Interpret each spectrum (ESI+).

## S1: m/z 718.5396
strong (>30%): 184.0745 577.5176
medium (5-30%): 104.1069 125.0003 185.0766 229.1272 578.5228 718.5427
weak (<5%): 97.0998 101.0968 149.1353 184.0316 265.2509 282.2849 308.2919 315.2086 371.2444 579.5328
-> Ion formula C39H77NO8P+; adduct and structure open. This scan alone may not settle the call. Eluted at 718 s.

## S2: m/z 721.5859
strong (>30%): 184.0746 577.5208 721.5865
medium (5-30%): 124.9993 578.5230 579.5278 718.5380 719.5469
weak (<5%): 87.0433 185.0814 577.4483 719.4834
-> Tentative composition C39H82N2O7P+. This scan alone may not settle the call. Eluted at 720 s.

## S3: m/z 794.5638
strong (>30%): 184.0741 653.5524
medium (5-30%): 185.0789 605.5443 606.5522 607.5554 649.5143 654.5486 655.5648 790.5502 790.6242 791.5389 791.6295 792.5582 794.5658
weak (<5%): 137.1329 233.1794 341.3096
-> Tentative composition C45H79NO8P+. The selected precursor is its M+2 isotope peak. Eluted at 723 s.

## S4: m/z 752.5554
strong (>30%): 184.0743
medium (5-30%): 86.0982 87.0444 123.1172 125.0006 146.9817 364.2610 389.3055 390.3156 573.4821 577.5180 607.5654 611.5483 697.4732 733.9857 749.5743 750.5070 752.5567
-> Tentative composition C43H79NO7P+. Eluted at 730 s.
Peak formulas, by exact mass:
752.5567 = C43H79NO7P+ precursor
607.5654 = C39H75O4+
577.5180 = C37H69O4+
390.3156 = C28H40N+
389.3055 = C25H41O3+
364.2610 = C18H39NO4P+
184.0743 = C5H15NO4P+
125.0006 = C2H6O4P+
123.1172 = C9H15+
87.0444 = C4H7O2+

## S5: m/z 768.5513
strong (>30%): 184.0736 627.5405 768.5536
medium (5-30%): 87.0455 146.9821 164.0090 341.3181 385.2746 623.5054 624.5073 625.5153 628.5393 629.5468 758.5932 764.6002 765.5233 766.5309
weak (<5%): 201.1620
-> Likely formula C43H78NO8P ([M+H]+, ion C43H79NO8P+). Eluted at 742 s.
Peak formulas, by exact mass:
768.5536 = C43H79NO8P+ precursor
628.5393 = C37H75NO4P+
625.5153 = C34H74O7P+
623.5054 = C41H67O4+
385.2746 = C25H37O3+
184.0736 = C5H15NO4P+

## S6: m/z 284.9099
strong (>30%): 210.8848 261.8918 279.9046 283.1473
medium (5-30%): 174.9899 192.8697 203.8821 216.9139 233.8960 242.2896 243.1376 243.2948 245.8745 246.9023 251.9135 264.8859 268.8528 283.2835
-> Reads as inorganic or metal-containing ion. Eluted at 815 s.

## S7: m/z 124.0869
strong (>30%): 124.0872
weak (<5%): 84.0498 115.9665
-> Tentative composition C6H10N3+. This scan alone may not settle the call. Eluted at 819 s.

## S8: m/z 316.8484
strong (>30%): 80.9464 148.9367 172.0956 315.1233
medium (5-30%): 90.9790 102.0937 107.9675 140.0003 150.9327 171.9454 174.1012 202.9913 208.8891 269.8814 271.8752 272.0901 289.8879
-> Reads as inorganic or metal-containing ion. Eluted at 855 s.

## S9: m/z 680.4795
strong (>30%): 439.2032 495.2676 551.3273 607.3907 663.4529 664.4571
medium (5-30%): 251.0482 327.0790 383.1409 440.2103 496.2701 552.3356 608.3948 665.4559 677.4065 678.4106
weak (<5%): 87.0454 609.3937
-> [M+NH4]+ of C42H63O4P; probably Tris(2,4-di-tert-butylphenyl)phosphate, CC(C)(C)c1ccc(OP(=O)(Oc2ccc(C(C)(C)C)cc2C(C)(C)C)Oc2ccc(C(C)(C)C)cc2C(C)(C)C)c(C(C)(C)C)c1 or a near isomer. Eluted at 857 s.
Peak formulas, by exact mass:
663.4529 = C42H64O4P+ (loss of NH3)
607.3907 = C38H56O4P+ (loss of C4H11N)
552.3356 = C34H49O4P+•
551.3273 = C34H48O4P+
495.2676 = C30H40O4P+
439.2032 = C26H32O4P+
383.1409 = C22H24O4P+
Chance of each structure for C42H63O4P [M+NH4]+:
Tris(2,4-di-tert-butylphenyl)phosphate, CC(C)(C)c1ccc(OP(=O)(Oc2ccc(C(C)(C)C)cc2C(C)(C)C)Oc2ccc(C(C)(C)C)cc2C(C)(C)C)c(C(C)(C)C)c1: 39%
other: 61%

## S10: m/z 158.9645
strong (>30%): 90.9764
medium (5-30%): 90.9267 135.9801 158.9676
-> Reads as salt cluster ion (C2H2O4Na3+). This scan alone may not settle the call. Eluted at 871 s.

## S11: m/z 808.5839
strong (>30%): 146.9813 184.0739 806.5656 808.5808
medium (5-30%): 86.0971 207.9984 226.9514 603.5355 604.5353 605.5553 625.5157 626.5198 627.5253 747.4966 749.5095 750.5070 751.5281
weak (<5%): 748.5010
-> Tentative composition C44H84NNaO8P+. Class: Glycerophospholipids. Eluted at 878 s.
Peak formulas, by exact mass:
808.5808 = C44H84NNaO8P+ precursor
750.5070 = C40H74NNaO8P+ (loss of C4H10)
749.5095 = C41H75NaO8P+ (loss of C3H9N)
605.5553 = C42H71NO+•
207.9984 = C3H8NNaO6P+
146.9813 = C2H5NaO4P+
86.0971 = C5H12N+

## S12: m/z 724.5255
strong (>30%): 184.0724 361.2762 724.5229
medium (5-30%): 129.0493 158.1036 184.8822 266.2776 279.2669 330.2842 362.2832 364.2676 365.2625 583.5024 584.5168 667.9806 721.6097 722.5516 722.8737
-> Tentative composition C41H75NO7P+. Eluted at 879 s.
Peak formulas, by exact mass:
724.5229 = C41H75NO7P+ precursor
584.5168 = C35H71NO3P+
361.2762 = C26H35N+•
279.2669 = C19H35O+
184.0724 = C5H15NO4P+

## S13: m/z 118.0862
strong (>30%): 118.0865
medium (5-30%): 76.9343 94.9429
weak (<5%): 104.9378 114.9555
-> Tentative composition C5H12NO2+. This scan alone may not settle the call. Eluted at 880 s.

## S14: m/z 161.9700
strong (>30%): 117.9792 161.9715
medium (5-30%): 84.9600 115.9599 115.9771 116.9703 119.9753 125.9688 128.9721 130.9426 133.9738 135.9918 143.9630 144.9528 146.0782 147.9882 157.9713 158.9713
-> Reads as inorganic or metal-containing ion. Eluted at 882 s.

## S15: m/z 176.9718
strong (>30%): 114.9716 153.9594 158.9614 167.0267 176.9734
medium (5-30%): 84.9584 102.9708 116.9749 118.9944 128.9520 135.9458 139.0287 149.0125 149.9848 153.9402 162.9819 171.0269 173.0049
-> Neutral losses: H2O to 158.9614, C2H2O3 to 102.9708. No confident formula. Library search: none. Eluted at 895 s.

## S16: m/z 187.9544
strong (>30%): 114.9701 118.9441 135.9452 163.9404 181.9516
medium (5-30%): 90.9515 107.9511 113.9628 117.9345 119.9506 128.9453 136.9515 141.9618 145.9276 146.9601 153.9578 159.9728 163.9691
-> Reads as inorganic or metal-containing ion. Eluted at 899 s.

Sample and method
Organism: Mus musculus
MS platform: maXis
Sample: material: small intestine; treatment: control with PIC
Dataset: CalTech murine model autism study
Repository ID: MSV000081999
